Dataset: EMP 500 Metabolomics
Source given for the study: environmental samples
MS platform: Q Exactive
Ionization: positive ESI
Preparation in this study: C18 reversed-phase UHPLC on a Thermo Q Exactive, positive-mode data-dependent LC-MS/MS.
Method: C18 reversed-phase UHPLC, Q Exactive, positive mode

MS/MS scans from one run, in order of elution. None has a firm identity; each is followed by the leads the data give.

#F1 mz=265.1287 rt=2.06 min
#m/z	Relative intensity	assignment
67.0546	0.089	C5H7+ loss of C7H18O2S2
69.0702	0.077	C5H9+ loss of C7H16O2S2
77.0057	0.072	C2H5OS+ loss of C10H20OS
79.0544	0.042	C6H7+ loss of C6H18O2S2
81.0700	0.255	C6H9+ loss of C6H16O2S2
87.0263	0.076	C4H7S+ loss of C8H18O2S
91.0212	0.039	C3H7OS+ loss of C9H18OS
93.0698	0.094	C7H9+ loss of C5H16O2S2
95.0856	0.201	C7H11+ loss of C5H14O2S2
99.0262	0.052	C5H7S+ loss of C7H18O2S
101.0421	0.124	C5H9S+ loss of C7H16O2S
107.0854	0.064	C8H11+ loss of C4H14O2S2
109.1012	0.144	C8H13+ loss of C4H12O2S2
113.0421	0.061	C6H9S+ loss of C6H16O2S
115.0577	0.044	C6H11S+ loss of C6H14O2S
121.1010	0.056	C9H13+ loss of C3H12O2S2
123.1168	0.098	C9H15+ loss of C3H10O2S2
127.0577	0.069	C7H11S+ loss of C5H14O2S
135.1168	0.084	C10H15+ loss of C2H10O2S2
141.0733	0.041	C8H13S+ loss of C4H12O2S
149.1324	0.073	C11H17+ loss of CH8O2S2
155.0890	0.171	C9H15S+ loss of C3H10O2S
157.1046	0.099	C9H17S+ loss of C3H8O2S
159.0841	0.063	C8H15OS+ loss of C4H10OS
167.1432	0.090	C11H19O+ loss of CH6OS2
169.1047	0.229	C10H17S+ loss of C2H8O2S
171.1207	0.051	C10H19S+ loss of C2H6O2S
173.0996	0.334	C9H17OS+ loss of C3H8OS
183.1199	0.059	C11H19S+ loss of CH6O2S
187.1152	0.831	C10H19OS+ loss of C2H6OS
201.1308	0.319	C11H21OS+ loss of CH4OS
209.0676	0.038	C8H17O2S2+ loss of C4H8
223.0825	0.079	C9H19O2S2+ loss of C3H6
231.1046	0.042
247.1185	0.046	C12H23OS2+ loss of H2O
265.1289	1.000	precursor
Assignment: Best ion formula, uncertain: C12H25O2S2+. (p = 0.56)

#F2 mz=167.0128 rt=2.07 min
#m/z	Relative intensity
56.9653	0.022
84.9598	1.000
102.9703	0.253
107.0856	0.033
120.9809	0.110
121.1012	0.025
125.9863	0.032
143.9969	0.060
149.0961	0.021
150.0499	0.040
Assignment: Reads as inorganic or metal-containing ion. (p = 0.80)

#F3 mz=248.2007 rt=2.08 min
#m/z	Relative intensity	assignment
59.0496	0.090	C3H7O+ loss of C13H19N
93.0697	0.028
95.0854	0.022
115.0754	0.053
124.0871	0.028
149.1327	0.041	C11H17+ loss of C5H9NO
150.0917	0.051	C9H12NO+ loss of C7H14
163.0990	0.026
164.1070	0.044	C10H14NO+ loss of C6H12
176.1066	0.037	C11H14NO+ loss of C5H12
177.1148	0.048
178.1228	0.196	C11H16NO+ loss of C5H10
188.1431	0.020
190.1226	0.092	C12H16NO+ loss of C4H10
191.1297	0.068
192.1384	0.460	C12H18NO+ loss of C4H8
193.1418	0.034
202.1590	0.052	C14H20N+ loss of C2H6O
204.1382	0.152	C13H18NO+ loss of C3H8
205.1455	0.343	C13H19NO+•
206.1543	0.761	C13H20NO+ loss of C3H6
207.1577	0.042
215.1670	0.054
218.1516	0.057
219.1619	0.853	C14H21NO+•
220.1683	0.102
230.1541	0.046
232.1653	0.054
233.1778	0.217	C15H23NO+•
248.2007	1.000	precursor
Assignment: C16H26NO+; most likely C16H25NO as [M+H]+. No structure assigned. (p = 0.89)

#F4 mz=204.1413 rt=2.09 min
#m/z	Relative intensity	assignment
59.0496	0.046	C3H7O+ loss of C7H15NS
62.9903	0.024
67.0546	0.033
69.0702	0.036
77.0058	0.170	C2H5OS+ loss of C8H17N
81.0701	0.055	C6H9+ loss of C4H13NOS
83.0857	0.055	C6H11+ loss of C4H11NOS
93.0700	0.027
95.0856	0.064	C7H11+ loss of C3H11NOS
97.1011	0.027
105.0370	0.043	C4H9OS+ loss of C6H13N
107.0857	0.031
109.1013	0.099	C8H13+ loss of C2H9NOS
123.1170	0.023
127.0579	0.055	C7H11S+ loss of C3H11NO
146.0966	0.161
159.0840	1.000	C8H15OS+ loss of C2H7N
160.0872	0.043
162.1280	0.058
186.1277	0.085
187.0789	0.085
187.1152	0.130	C10H19OS+ loss of NH3
204.1384	0.439
Assignment: C10H22NOS+; most likely C10H18OS as [M+NH4]+. No structure assigned. (p = 0.75)

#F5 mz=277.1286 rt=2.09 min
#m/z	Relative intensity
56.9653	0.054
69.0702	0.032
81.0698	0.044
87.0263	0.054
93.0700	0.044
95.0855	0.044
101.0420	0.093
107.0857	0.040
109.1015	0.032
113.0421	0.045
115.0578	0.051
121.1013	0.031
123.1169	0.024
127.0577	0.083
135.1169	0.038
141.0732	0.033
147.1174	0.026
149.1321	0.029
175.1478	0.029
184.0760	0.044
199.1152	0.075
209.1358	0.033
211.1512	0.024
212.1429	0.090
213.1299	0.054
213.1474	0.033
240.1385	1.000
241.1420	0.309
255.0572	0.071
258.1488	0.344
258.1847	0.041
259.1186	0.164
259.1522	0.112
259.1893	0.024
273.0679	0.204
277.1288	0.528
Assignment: Best ion formula, uncertain: C12H21O7+. This scan alone may not settle the call. Much of the strong signal is not assigned to this ion.

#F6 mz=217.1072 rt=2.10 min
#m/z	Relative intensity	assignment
55.0547	0.074	C4H7+ loss of C6H10O5
67.0545	0.025
69.0702	0.038
79.0544	0.034
81.0700	0.032
83.0493	0.163	C5H7O+ loss of C5H10O4
83.0857	0.040	C6H11+ loss of C4H6O5
85.0648	0.039
89.0598	0.151	C4H9O2+ loss of C6H8O3
93.0699	0.037
95.0856	0.037
97.0647	0.021
101.0597	0.137	C5H9O2+ loss of C5H8O3
107.0853	0.038
109.1014	0.031
111.0441	0.597	C6H7O2+ loss of C4H10O3
111.0801	0.021
121.1014	0.032
123.1168	0.048
127.0751	0.033
129.0547	0.226	C6H9O3+ loss of C4H8O2
135.1171	0.041
147.0652	0.021
149.1324	0.044
155.0703	0.944	C8H11O3+ loss of C2H6O2
156.0738	0.036
167.1428	0.032
171.0839	0.239
172.0873	0.043
173.0809	1.000	C8H13O4+ loss of C2H4O
174.0839	0.038
176.1071	0.045
199.0965	0.111	C10H15O4+ loss of H2O
199.1151	0.076
217.1073	0.742	precursor
Assignment: [M+H]+ of C10H16O5; best candidate, uncertain: Lactone G (AA-DEG), O=C1CCCCC(=O)OCCOCCO1. (p = 0.61).
Ranked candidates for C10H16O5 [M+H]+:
- 0.61 Lactone G (AA-DEG), O=C1CCCCC(=O)OCCOCCO1
- 0.39 something else

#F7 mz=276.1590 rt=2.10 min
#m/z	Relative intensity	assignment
101.0408	0.021
127.0578	0.028
184.0758	0.041
199.1149	0.025
212.1436	0.098	C15H18N+ loss of CH2O2 + H2O
213.1289	0.033
229.1421	0.032
230.1548	0.025
240.1384	1.000	C16H18NO+ loss of 2 H2O
241.1422	0.077
258.1490	0.375	C16H20NO2+ loss of H2O
258.1852	0.087
259.1155	0.054
259.1565	0.022
276.1598	0.409	precursor
Assignment: C16H22NO3+; most likely C16H21NO3 as [M+H]+. No structure assigned. (p = 0.72)

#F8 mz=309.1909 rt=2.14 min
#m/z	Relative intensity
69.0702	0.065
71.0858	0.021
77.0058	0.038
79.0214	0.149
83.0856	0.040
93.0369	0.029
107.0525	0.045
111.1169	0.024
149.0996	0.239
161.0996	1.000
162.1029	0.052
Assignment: Best ion formula, uncertain: C14H29O7+. Another ion of the same compound would help confirm this. Much of the strong signal is not assigned to this ion.

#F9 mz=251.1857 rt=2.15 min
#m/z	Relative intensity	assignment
57.0340	0.075	C3H5O+ loss of C9H22O4
59.0496	1.000	C3H7O+ loss of C9H20O4
117.0911	0.164	C6H13O2+ loss of C6H14O3
146.0966	0.033
164.1072	0.239
206.1177	0.064
237.1147	0.036
251.1845	0.026	precursor
Assignment: [M+H]+ of C12H26O5; best candidate, uncertain: Tetrapropylene glycol, CC(O)COC(C)COC(C)COC(C)CO. Class: Organooxygen compounds. (p = 0.51).
Ranked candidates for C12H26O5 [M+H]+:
- 0.51 Tetrapropylene glycol, CC(O)COC(C)COC(C)COC(C)CO
- 0.07 CC(O)COCC(C)OC(C)COCC(C)O
- 0.06 1-[2-[2-(2-hydroxypropoxy)propoxy]propoxy]propan-2-ol, CC(O)COCC(C)OCC(C)OCC(C)O
- 0.04 3-[3-[3-(3-hydroxypropoxy)propoxy]propoxy]propan-1-ol, OCCCOCCCOCCCOCCCO
- 0.32 something else

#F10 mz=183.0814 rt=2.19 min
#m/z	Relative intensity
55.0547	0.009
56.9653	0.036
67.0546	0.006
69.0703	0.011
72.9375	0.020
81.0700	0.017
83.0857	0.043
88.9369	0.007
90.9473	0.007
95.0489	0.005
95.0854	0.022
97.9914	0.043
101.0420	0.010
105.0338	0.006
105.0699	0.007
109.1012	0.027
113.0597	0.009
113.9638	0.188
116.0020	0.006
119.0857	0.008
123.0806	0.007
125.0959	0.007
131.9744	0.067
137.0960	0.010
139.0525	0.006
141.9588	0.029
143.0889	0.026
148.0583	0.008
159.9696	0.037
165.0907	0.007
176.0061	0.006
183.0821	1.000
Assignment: Ion formula C8H16NaOS+; adduct and structure open. Another ion of the same compound would help confirm this.

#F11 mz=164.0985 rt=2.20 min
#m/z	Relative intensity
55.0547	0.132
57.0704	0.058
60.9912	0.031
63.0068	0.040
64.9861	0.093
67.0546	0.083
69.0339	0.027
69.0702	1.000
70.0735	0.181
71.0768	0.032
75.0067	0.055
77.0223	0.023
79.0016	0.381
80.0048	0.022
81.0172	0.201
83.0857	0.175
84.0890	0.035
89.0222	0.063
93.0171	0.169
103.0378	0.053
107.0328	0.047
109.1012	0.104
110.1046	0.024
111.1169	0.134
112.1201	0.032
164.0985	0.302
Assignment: Unassigned.

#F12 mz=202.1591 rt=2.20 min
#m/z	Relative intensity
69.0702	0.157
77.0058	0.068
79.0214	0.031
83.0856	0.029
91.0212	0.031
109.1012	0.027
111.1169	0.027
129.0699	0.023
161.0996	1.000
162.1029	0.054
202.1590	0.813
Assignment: Ion formula C14H20N+; adduct and structure open. This scan alone may not settle the call.

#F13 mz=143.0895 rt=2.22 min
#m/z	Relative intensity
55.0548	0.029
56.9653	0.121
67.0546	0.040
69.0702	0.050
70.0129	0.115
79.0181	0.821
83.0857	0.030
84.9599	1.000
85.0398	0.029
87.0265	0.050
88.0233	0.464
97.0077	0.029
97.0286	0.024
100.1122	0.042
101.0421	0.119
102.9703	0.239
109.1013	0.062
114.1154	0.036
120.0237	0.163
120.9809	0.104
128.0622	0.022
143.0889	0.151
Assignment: Best ion formula, uncertain: C8H15S+. Another ion of the same compound would help confirm this. Much of the strong signal is not assigned to this ion.

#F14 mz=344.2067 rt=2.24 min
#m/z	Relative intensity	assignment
69.0338	0.194	C4H5O+
83.0493	0.058	C5H7O+
85.0285	0.043	C4H5O2+
87.0441	0.033
103.0390	0.026
107.0856	0.110	C8H11+
111.0441	0.085	C6H7O2+
119.0855	0.043	C9H11+
123.1168	0.026
129.0547	0.233	C6H9O3+
135.0805	0.601	C9H11O+
136.0840	0.030
147.0653	0.142	C6H11O4+ loss of C11H19NO2
161.0996	0.056
165.0759	0.309	C6H13O5+ loss of C11H17NO
173.0997	0.511
183.0816	1.000	C13H11O+ loss of C4H19NO5
184.0849	0.185
185.0770	0.042
185.0998	0.042
299.0841	0.026
299.1477	0.041	C15H23O6+ loss of C2H7N
Assignment: Best ion formula, uncertain: C17H30NO6+. This scan alone may not settle the call. (p = 0.85)

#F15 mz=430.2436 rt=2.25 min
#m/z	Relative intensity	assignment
81.0701	0.080	C6H9+
84.0809	0.068	C5H10N+ tetrahydropyridinium (piperidine type)
89.0598	0.025
99.0441	0.051	C5H7O2+
102.0914	0.079	C5H12NO+
115.0391	0.111	C5H7O3+ (piece *C(=O)CCC(=O)OC)
123.1169	0.262	C9H15+
159.0654	0.237	C7H11O4+ (piece *CCOC(=O)CCC(=O)OC)
176.0918	0.045	C7H14NO4+
216.1234	1.000	C10H18NO4+
217.1268	0.041
242.1391	0.040
430.2440	0.276	precursor
Assignment: [M+H]+ of C21H35NO8, probably COC(=O)CCC(=O)OCCN1C(C)(C)CC(OC(=O)CCC(=O)OC)CC1(C)C. Class: Carboxylic acids and derivatives. (p = 0.78).
Ranked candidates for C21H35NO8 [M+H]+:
- 0.78 COC(=O)CCC(=O)OCCN1C(C)(C)CC(OC(=O)CCC(=O)OC)CC1(C)C
- 0.22 something else

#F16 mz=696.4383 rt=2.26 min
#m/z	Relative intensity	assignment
87.0442	0.173	C4H7O2+
89.0598	1.000	C4H9O2+ (piece *CCOCCO)
90.0633	0.023
107.0708	0.022
131.0703	0.052	C6H11O3+
133.0860	0.608	C6H13O3+ (piece *CCOCCOCCO)
175.0969	0.034
177.1122	0.149	C8H17O4+ (piece *CCOCCOCCOCCO)
Assignment: [M+NH4]+ of C30H62O16, probably HO-PEG15-OH, OCCOCCOCCOCCOCCOCCOCCOCCOCCOCCOCCOCCOCCOCCOCCO. Class: Organooxygen compounds. (p = 0.89).
Ranked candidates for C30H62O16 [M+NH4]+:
- 0.89 HO-PEG15-OH, OCCOCCOCCOCCOCCOCCOCCOCCOCCOCCOCCOCCOCCOCCOCCO
- 0.11 something else
